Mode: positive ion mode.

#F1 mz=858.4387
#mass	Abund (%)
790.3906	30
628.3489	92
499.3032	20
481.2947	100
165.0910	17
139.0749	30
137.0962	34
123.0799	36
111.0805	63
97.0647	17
Low-mass fragments fit 137.0962 C9H13O+, 111.0805 C7H11O+, 97.0647 C6H9O+. tR 3.1 min.

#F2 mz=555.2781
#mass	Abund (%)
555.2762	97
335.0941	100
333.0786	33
Likely formula C26H44O11 ([M+Na]+, ion C26H44NaO11+). (p = 0.87). tR 3.1 min.
Annotated peaks: 555.2762 C26H44NaO11+ precursor | 335.0941 C11H20NaO10+ | 333.0786 C11H18NaO10+

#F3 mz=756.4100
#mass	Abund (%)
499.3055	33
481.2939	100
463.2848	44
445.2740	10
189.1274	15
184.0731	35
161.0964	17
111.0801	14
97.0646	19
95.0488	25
Low-mass fragments fit 97.0646 C6H9O+. Tentative formulas, best first: C45H58NO9+ (97% of fragment height). tR 3.5 min.

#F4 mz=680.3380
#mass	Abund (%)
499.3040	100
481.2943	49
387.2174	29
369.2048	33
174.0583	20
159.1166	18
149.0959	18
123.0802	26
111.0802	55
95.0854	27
Low-mass fragments fit 159.1166 C12H15+, 149.0959 C10H13O+, 123.0802 C8H11O+, 111.0802 C7H11O+, 95.0854 C7H11+. Tentative formulas, best first: C31H55NO13P+ (100% of fragment height). tR 3.5 min.

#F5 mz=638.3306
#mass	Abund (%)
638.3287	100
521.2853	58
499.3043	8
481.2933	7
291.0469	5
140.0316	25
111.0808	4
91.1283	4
Low-mass fragments fit 111.0808 C7H11O+. Tentative formulas, best first: C29H53NO12P+ (92% of fragment height); C34H49NNaO9+ (92% of fragment height). tR 3.1 min.

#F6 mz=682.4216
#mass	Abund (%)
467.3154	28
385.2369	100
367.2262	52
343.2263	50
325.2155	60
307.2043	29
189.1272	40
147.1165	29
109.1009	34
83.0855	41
Low-mass fragments fit 147.1165 C11H15+, 109.1009 C8H13+, 83.0855 C6H11+. Tentative formulas, best first: C40H61NO6P+ (100% of fragment height). tR 3.4 min.

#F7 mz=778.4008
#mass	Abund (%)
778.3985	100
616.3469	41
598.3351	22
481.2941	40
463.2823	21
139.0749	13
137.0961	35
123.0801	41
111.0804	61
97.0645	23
Ion formula probably C40H60NO14+. (p = 0.58). tR 2.9 min.
Annotated peaks: 778.3985 C40H60NO14+ precursor | 616.3469 C34H50NO9+ | 598.3351 C34H48NO8+ | 481.2941 C30H41O5+ | 463.2823 C30H39O4+ | 139.0749 C8H11O2+ | 137.0961 C9H13O+ | 123.0801 C8H11O+ | 111.0804 C7H11O+ | 97.0645 C6H9O+

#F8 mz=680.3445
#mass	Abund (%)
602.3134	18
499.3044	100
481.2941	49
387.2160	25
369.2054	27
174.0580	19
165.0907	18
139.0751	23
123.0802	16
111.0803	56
Low-mass fragments fit 111.0803 C7H11O+. Tentative formulas, best first: C38H50NO10+ (95% of fragment height). tR 3.5 min.

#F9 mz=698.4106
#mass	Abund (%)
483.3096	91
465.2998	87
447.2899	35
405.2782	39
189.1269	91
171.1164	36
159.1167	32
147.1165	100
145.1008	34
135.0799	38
Tentatively CC(C)(O)CCC(=O)C(C)(O)C1C(O)CC2(C)C3CC=C4C(CC(OC5OC(CO)C(O)C(O)C5O)C(=O)C4(C)C)C3(C)C(=O)CC12C or a related isomer (C36H56O12, [M+NH4]+). (p = 0.51). tR 3.0 min.
Ranked candidates for C36H56O12 [M+NH4]+: 0.12 CC(C)(O)CCC(=O)C(C)(O)C1C(O)CC2(C)C3CC=C4C(CC(OC5OC(CO)C(O)C(O)C5O)C(=O)C4(C)C)C3(C)C(=O)CC12C | 0.03 CC1(C)C(=O)C(OC2OC(CO)C(O)C(O)C2O)CC2C1=CCC1C2(C)C(=O)CC2(C)C(C3(C)OC(C(C)(C)O)CC3O)C(O)CC12C | 0.85 not listed
Annotated peaks: 189.1269 C13H17O+ | 171.1164 C13H15+ | 159.1167 C12H15+ | 147.1165 C11H15+ | 145.1008 C11H13+ | 135.0799 C9H11O+

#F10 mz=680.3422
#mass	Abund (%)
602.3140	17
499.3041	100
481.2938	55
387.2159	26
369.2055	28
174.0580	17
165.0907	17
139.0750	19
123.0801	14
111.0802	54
Tentative formulas, best first: C38H50NO10+ (91% of fragment height). tR 3.5 min.

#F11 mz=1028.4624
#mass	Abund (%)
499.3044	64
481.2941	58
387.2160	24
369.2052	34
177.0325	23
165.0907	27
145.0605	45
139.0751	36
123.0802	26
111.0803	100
Likely formula C48H73N3O19S ([M+H]+, ion C48H74N3O19S+). Likely class: Steroids and steroid derivatives. (p = 0.73). tR 3.0 min.
Annotated peaks: 165.0907 C10H13O2+ | 145.0605 C5H9N2O3+ | 139.0751 C8H11O2+ | 123.0802 C8H11O+ | 111.0803 C7H11O+

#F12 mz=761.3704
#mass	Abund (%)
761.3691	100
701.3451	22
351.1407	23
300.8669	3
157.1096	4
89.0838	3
Ion formula probably C38H58NaO14+. This scan alone may not settle the call. tR 3.3 min.

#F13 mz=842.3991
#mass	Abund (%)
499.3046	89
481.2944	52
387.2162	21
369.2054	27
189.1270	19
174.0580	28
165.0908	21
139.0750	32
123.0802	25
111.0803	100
Ion formula probably C41H64NO15S+. (p = 0.69). tR 3.0 min.
Annotated peaks: 499.3046 C30H43O6+ | 481.2944 C30H41O5+ | 387.2162 C23H31O5+ | 369.2054 C23H29O4+ | 189.1270 C13H17O+ | 174.0580 C7H12NO2S+ | 165.0908 C10H13O2+ | 139.0750 C8H11O2+ | 123.0802 C8H11O+ | 111.0803 C7H11O+

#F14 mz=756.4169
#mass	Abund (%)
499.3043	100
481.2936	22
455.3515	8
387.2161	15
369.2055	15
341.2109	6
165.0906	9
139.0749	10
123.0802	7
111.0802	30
Likely formula C38H58O14 ([M+NH4]+, ion C38H62NO14+). Likely class: Steroids and steroid derivatives. (p = 0.72). tR 3.2 min.
Ranked candidates for C38H58O14 [M+NH4]+: 0.10 CC(=O)OC(C)(C)C=CC(=O)C(C)(O)C1C(O)CC2(C)C3C(O)C=C4C(CC(OC5OC(CO)C(O)C(O)C5O)C(O)C4(C)C)C3(C)C(=O)CC12C (in silico) | 0.90 not listed
Annotated peaks: 499.3043 C30H43O6+ | 455.3515 C30H47O3+ | 387.2161 C23H31O5+ | 369.2055 C23H29O4+ | 341.2109 C22H29O3+ | 165.0906 C10H13O2+ | 139.0749 C8H11O2+ | 123.0802 C8H11O+ | 111.0802 C7H11O+

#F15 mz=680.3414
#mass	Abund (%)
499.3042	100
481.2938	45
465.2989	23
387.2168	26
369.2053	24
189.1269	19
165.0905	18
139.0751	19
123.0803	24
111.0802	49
Low-mass fragments fit 123.0803 C8H11O+, 111.0802 C7H11O+. Tentative formulas, best first: C38H50NO10+ (96% of fragment height). tR 3.4 min.

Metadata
Organism: Cucumis melo
Acquired on: Q Exactive
Preparation in this study: Radicles cut in three sections, extracted with 1 ml methanol, 2 h incubation, centrifuged. Q Exactive with Vanquish UHPLC, C18 Kinetex column, water/acetonitrile with 0.1% formic acid, positive mode data-dependent MS/MS.
Sample metadata: material: radicle section (root); root section: inicio; treatment: Bacillus subtilis pks mutant; extract: methanol; time: 5 days after seed treatment
Dataset: Roots metabolome analysis bacteria
Keywords: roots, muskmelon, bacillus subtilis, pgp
